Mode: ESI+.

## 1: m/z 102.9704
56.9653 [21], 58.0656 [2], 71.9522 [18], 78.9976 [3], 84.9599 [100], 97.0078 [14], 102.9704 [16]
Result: Reads as inorganic or metal-containing ion. Retention time: 0.3 min.

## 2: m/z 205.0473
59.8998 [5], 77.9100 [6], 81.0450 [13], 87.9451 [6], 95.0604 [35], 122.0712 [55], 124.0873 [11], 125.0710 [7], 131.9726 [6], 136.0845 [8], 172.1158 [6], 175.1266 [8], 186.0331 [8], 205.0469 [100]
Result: Ion C6H10N3O3S+, likely [M+H]+ of C6H9N3O3S; structure open. The selected precursor is its M+1 isotope peak. Retention time: 2.4 min.

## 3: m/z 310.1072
182.0604 [1], 210.0553 [4] "C13H8NO2+", 210.0908 [2], 238.0865 [51] "C15H12NO2+", 239.0900 [5], 282.0761 [25] "C16H12NO4+", 283.0791 [3], 310.1072 [100] "precursor"
Result: Ion formula probably C18H16NO4+. Retention time: 2.6 min.

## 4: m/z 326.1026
52.0603 [6], 193.8816 [7], 268.0614 [51] "C15H10NO4+", 282.0766 [30] "C16H12NO4+", 326.1019 [100] "precursor"
Result: Ion formula probably C18H16NO5+. Retention time: 2.6 min.
Structure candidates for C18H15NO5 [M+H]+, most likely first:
  enterocarpam I, COc1cccc2c1c(OC)c1c3c(cc(O)c(OC)c32)C(O)=N1 0.15
  COc1cc2c3c(c1OC)c1c4c(ccc1c(=O)n3CC2)OCO4 0.04
  other 0.81

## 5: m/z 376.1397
61.9205 [5], 171.1851 [5], 198.0918 [100] "C13H12NO+", 226.0866 [69] "C14H12NO2+", 254.0828 [6] "C15H12NO3+", 300.1223 [62] "C17H18NO4+", 301.1997 [5]
Result: Ion C19H22NO7+, likely [M+H]+ of C19H21NO7; structure open. Retention time: 2.7 min.

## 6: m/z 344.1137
83.0190 [2], 141.8858 [2], 225.8470 [3], 298.0710 [11] "C16H12NO5+", 316.0818 [100] "C16H14NO6+", 317.0836 [11]
Result: Ion C18H18NO6+, likely [M+H]+ of C18H17NO6; structure open. Retention time: 3.8 min.

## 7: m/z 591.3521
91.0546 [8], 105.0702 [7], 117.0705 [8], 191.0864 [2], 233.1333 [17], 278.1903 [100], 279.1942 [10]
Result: Unassigned. Retention time: 4.4 min.

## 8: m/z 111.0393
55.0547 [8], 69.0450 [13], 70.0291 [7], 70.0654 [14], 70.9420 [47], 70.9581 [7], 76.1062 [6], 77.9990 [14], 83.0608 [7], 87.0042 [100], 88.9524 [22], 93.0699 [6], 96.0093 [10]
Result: Unknown. Retention time: 4.4 min.

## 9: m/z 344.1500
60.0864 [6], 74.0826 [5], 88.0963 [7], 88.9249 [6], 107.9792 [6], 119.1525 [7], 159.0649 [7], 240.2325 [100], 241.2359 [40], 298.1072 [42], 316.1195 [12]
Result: Ion formula probably C19H22NO5+. Much of the strong signal is not assigned to this ion. Retention time: 4.9 min.

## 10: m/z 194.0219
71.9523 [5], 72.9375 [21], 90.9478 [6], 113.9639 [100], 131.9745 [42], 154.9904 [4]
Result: Reads as inorganic or metal-containing ion. Retention time: 6.0 min.

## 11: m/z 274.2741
57.0373 [2], 88.0756 [10] "C4H10NO+", 99.1316 [3], 161.9277 [3], 256.2628 [4] "C16H34NO+", 274.2740 [100] "precursor"
Result: Ion C16H36NO2+, likely [M+H]+ of C16H35NO2; structure open. Retention time: 8.0 min.
Structure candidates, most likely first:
  Lauryldiethanolamine, CCCCCCCCCCCCN(CCO)CCO as [M+H]+ 0.48
  Palmitic acid, CCCCCCCCCCCCCCCC(=O)O as [M+NH4]+ 0.08
  other 0.44

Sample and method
Acquired on: Q Exactive
Run type: standard
Material: six-compound sulfonamide standard mix (sulfamethizole, sulfachloropyridazine, sulfadimethoxine and others)
Method: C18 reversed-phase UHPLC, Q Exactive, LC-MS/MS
Dataset: ONR - Primary - Standards
Tags: metabolomics, ONR, SEED, Standards
Accession: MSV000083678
